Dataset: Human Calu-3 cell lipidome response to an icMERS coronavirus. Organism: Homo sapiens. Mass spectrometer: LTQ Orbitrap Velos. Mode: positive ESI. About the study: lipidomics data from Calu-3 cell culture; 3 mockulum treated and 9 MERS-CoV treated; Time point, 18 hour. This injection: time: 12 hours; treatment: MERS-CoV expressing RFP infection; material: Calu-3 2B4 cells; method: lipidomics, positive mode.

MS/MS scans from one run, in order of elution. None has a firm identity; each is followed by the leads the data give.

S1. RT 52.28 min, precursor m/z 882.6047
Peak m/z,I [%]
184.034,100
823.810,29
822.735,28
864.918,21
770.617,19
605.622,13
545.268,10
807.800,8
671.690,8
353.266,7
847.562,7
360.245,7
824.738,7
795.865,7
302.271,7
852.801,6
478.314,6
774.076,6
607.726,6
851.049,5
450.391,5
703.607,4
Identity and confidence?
Ion formula probably C45H89NO13P+. Another ion of the same compound would help confirm this.

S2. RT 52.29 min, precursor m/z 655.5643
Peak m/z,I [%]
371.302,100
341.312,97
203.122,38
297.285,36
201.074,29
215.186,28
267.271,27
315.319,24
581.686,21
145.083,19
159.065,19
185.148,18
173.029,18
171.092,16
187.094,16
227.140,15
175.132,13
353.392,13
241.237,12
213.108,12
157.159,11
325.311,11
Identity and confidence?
Ion formula C43H75O4+; adduct and structure open. This scan alone may not settle the call. Much of the strong signal is not assigned to this ion.

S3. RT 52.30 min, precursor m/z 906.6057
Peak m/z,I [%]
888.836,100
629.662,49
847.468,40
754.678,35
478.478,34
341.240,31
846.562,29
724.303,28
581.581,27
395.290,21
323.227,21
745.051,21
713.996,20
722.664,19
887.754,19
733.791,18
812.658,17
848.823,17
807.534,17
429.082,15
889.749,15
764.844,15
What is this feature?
Fragments: 722.664 C45H88NO5+, 395.290 C20H44O5P+. Ion formula probably C47H89NO13P+. Much of the strong signal is not assigned to this ion.

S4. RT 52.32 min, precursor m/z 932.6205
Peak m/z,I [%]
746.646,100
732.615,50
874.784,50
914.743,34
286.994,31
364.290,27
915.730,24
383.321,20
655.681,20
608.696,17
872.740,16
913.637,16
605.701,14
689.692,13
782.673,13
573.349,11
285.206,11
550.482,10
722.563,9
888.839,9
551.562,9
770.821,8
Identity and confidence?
Fragment formulas: 732.615 C45H82NO6+, 722.563 C46H77NO3P+, 550.482 C34H64NO4+, 286.994 C10H8O8P+, 285.206 C16H29O4+. Ion formula probably C49H91NO13P+.

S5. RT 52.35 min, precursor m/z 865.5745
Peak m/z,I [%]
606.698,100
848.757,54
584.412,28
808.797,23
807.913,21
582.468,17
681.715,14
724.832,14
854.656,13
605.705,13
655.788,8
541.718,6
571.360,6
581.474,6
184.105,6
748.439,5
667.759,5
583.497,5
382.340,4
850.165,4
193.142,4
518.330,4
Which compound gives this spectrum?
Ion formula probably C45H86O13P+. Another ion of the same compound would help confirm this. Much of the strong signal is not assigned to this ion.

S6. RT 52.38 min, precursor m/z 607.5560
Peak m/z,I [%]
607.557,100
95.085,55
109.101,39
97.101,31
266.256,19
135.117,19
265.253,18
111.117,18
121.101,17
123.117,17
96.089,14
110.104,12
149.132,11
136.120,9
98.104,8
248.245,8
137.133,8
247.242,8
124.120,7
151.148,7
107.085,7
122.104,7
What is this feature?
Ion formula probably C39H73O4+. The selected precursor is its M+2 isotope peak.

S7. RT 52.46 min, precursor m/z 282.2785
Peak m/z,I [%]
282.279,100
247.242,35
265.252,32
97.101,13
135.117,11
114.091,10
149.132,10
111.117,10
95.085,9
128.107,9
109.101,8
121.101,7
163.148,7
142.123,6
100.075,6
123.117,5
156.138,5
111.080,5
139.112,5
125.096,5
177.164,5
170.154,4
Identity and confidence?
Precursor loses NH3 to 265.252, H2O + NH3 to 247.242. Fragment formulas: 265.252 C18H33O+, 247.242 C18H31+, 135.117 C10H15+, 97.101 C7H13+. A weak lead: FA 18:1 amide, C18H35NO, [M+H]+.

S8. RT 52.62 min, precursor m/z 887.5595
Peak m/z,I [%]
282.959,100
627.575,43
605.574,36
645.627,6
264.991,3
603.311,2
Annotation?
Ion formula probably C45H85NaO13P+. This scan alone may not settle the call.

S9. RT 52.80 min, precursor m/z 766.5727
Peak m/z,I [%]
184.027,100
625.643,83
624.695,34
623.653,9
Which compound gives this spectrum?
Ion formula probably C44H81NO7P+. Much of the strong signal is not assigned to this ion.

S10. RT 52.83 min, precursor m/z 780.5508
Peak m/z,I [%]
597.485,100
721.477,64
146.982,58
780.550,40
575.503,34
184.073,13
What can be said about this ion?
Precursor loses C3H9N to 721.477. Main product ions: 721.477 C39H71NaO8P+, 575.503 C37H67O4+, 146.982 C2H5NaO4P+. Ion C42H80NNaO8P+, likely [M+Na]+ of C42H80NO8P; structure open. Class: Glycerophospholipids.

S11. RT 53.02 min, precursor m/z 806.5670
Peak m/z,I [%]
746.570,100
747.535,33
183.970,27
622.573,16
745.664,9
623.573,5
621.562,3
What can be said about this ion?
Ion formula C46H81NO8P+; adduct and structure open. This scan alone may not settle the call.

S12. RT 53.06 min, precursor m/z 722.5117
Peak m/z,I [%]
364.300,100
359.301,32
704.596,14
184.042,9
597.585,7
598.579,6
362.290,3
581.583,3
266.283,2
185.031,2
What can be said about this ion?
Ion formula C41H73NO7P+; adduct and structure open. Class: Glycerophospholipids. This scan alone may not settle the call.

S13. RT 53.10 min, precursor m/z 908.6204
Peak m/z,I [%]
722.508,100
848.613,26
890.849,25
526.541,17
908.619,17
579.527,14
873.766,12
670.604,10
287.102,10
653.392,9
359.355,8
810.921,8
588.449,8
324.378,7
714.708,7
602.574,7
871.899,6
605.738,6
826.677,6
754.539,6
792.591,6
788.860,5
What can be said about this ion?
Ion formula probably C47H91NO13P+. Another ion of the same compound would help confirm this.

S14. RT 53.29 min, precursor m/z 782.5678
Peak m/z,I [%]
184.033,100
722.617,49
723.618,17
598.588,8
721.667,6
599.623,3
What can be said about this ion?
Ion formula probably C44H81NO8P+.

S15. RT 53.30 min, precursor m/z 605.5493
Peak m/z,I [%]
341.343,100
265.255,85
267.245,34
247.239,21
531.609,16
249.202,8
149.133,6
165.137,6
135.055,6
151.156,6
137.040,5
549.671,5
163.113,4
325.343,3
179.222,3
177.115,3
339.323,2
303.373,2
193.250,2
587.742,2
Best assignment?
Ion formula probably C39H73O4+.

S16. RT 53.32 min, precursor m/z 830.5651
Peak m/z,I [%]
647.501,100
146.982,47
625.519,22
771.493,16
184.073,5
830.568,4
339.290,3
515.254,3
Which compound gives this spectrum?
Precursor loses C3H9N to 771.493. Peaks explained: 771.493 C43H73NaO8P+, 146.982 C2H5NaO4P+. Ion C46H82NNaO8P+, likely [M+Na]+ of C46H82NO8P; structure open. Class: Glycerophospholipids.

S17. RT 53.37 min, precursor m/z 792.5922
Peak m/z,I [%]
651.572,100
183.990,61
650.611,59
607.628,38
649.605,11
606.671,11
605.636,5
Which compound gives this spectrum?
Precursor loses C2H8NO4P to 651.572. Ion formula probably C46H83NO7P+. This scan alone may not settle the call.

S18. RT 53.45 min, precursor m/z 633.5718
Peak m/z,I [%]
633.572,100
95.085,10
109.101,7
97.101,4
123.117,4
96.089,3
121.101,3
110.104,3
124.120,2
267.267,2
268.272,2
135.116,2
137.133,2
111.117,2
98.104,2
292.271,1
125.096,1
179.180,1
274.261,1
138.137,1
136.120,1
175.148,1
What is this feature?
Small ions: 109.101 C8H13+, 97.101 C7H13+, 95.085 C7H11+. Candidate ion formulas, none certain: C43H73N2O+ (57% of fragment height).

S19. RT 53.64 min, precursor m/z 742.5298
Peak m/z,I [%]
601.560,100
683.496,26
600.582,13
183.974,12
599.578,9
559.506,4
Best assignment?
Ion formula probably C41H75NO8P+. The selected precursor is its M+2 isotope peak.

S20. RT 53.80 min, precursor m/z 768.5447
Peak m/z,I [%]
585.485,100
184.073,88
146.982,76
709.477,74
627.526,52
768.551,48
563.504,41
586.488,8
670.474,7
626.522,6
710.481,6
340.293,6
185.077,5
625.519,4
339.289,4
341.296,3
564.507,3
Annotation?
Precursor loses C2H8NO4P to 627.526. Ion formula probably C43H77NO8P+. The selected precursor is its M+2 isotope peak.

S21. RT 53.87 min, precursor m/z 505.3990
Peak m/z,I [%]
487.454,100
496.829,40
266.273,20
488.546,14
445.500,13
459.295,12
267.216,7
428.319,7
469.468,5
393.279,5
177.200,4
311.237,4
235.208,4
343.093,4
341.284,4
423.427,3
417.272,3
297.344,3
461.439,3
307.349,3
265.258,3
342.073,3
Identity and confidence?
Ion formula probably C30H53N2O4+. This scan alone may not settle the call. Much of the strong signal is not assigned to this ion.

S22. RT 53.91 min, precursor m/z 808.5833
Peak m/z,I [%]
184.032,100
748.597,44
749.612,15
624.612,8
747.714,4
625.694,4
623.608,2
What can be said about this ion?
Ion C46H83NO8P+, likely [M+H]+ of C46H82NO8P; structure open.
